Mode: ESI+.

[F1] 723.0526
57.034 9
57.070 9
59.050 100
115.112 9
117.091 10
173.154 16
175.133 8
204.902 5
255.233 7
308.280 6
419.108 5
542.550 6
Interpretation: Fragments with one fitting formula: 173.154 C10H21O2+, 117.091 C6H13O2+, 115.112 C7H15O+, 59.050 C3H7O+, 57.070 C4H9+. Formula: undetermined. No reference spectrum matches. Eluted at 613 s.

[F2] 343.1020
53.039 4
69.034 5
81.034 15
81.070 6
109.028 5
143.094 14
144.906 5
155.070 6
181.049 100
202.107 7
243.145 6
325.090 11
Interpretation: Tentatively COc1cc(C(=O)OCC2OC(O)C(O)C(O)C2O)cc(OC)c1O or a related isomer (C15H20O10, [M+H-H2O]+). Eluted at 158 s.
Fragment ions: 69.034 = C4H5O+; 81.034 = C5H5O+; 81.070 = C6H9+; 109.028 = C6H5O2+; 155.070 = C8H11O3+; 181.049 = C9H9O4+
Chance of each structure for C15H20O10 [M+H-H2O]+: COc1cc(C(=O)OCC2OC(O)C(O)C(O)C2O)cc(OC)c1O (0.37); Benzoic acid + 1O, 2MeO, O-Hex, COc1cc(C(=O)OC2OC(CO)C(O)C(O)C2O)cc(OC)c1O (0.04); not listed (0.59)

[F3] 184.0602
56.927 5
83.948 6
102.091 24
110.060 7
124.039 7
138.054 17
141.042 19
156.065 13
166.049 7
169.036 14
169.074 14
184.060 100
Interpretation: Ion C8H10NO4+, likely [M+H]+ of C8H9NO4; structure open. Eluted at 33 s.
Fragment ions: 110.060 = C6H8NO+ loss of C2H2O3; 124.039 = C6H6NO2+ loss of C2H4O2; 138.054 = C7H8NO2+ loss of CH2O2; 141.042 = C6H7NO3+•; 156.065 = C7H10NO3+ loss of CO; 166.049 = C8H8NO3+ loss of H2O; 169.036 = C7H7NO4+•; 184.060 = precursor
Chance of each structure for C8H9NO4 [M+H]+: 3,5-dioxo-1,2,6,7-tetrahydropyrrolizine-8-carboxylic acid, O=C1CCC2(C(=O)O)CCC(=O)N12 (0.11); 2-(4-hydroxy-3-methyl-6-oxo-1H-pyridin-2-yl)acetic acid, Cc1c(O)cc(O)nc1CC(=O)O (0.08); N-(2,4-dihydroxy-3-methoxyphenyl)formamide, COc1c(O)ccc(NC=O)c1O (0.07); not listed (0.74)

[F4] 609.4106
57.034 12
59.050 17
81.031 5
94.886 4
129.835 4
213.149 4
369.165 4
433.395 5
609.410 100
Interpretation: Fragments with one fitting formula: 59.050 C3H7O+, 57.034 C3H5O+. Formula: undetermined. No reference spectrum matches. Eluted at 616 s.

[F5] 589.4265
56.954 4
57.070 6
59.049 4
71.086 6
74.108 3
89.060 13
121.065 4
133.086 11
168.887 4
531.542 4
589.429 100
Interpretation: Tentative composition C30H62NaO9+. Another ion of the same compound would help confirm this. Eluted at 463 s.
Fragment ions: 57.070 = C4H9+; 59.049 = C3H7O+; 71.086 = C5H11+; 89.060 = C4H9O2+; 121.065 = C8H9O+; 133.086 = C6H13O3+; 589.429 = precursor

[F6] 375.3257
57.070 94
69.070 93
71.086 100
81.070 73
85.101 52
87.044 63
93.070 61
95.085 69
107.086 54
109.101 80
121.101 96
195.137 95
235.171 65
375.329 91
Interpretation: Tentative composition C25H43O2+. Eluted at 490 s.
Fragment ions: 57.070 = C4H9+; 69.070 = C5H9+; 71.086 = C5H11+; 81.070 = C6H9+; 85.101 = C6H13+; 87.044 = C4H7O2+; 93.070 = C7H9+; 95.085 = C7H11+; 107.086 = C8H11+; 109.101 = C8H13+; 121.101 = C9H13+; 195.137 = C12H19O2+; 375.329 = precursor

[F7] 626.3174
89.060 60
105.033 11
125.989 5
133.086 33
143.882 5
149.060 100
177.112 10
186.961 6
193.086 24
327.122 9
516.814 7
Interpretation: Ion C31H48NO12+, likely [M+NH4]+ of C31H44O12; structure open. Class: Benzene and substituted derivatives. Eluted at 312 s.
Fragment ions: 89.060 = C4H9O2+; 105.033 = C7H5O+; 133.086 = C6H13O3+; 149.060 = C9H9O2+; 177.112 = C8H17O4+; 193.086 = C11H13O3+; 327.122 = C19H19O5+

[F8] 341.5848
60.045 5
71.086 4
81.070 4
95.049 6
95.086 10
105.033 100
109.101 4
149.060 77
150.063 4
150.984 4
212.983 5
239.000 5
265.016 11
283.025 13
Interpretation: Fragments with one fitting formula: 95.086 C7H11+, 95.049 C6H7O+, 60.045 C2H6NO+. Formula: undetermined. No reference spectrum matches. Eluted at 354 s.

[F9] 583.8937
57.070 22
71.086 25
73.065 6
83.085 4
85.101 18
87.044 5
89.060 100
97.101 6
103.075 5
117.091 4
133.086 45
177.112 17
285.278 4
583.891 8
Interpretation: Fragments with one fitting formula: 133.086 C6H13O3+, 97.101 C7H13+, 89.060 C4H9O2+, 85.101 C6H13+, 73.065 C4H9O+, 71.086 C5H11+, 57.070 C4H9+. Formula: undetermined. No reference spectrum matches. Eluted at 471 s.

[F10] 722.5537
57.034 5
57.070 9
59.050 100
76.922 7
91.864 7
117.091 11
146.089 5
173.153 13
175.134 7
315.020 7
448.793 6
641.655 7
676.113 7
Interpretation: Fragments with one fitting formula: 173.153 C10H21O2+, 117.091 C6H13O2+, 59.050 C3H7O+, 57.070 C4H9+. Formula candidates: C40H77NNaO8+ 0.27. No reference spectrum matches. Eluted at 614 s.

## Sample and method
Acquired on: Q Exactive
Study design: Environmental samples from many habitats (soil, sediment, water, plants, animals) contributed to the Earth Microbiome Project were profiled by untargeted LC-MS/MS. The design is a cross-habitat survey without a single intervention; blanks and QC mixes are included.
Run type: blank
Method: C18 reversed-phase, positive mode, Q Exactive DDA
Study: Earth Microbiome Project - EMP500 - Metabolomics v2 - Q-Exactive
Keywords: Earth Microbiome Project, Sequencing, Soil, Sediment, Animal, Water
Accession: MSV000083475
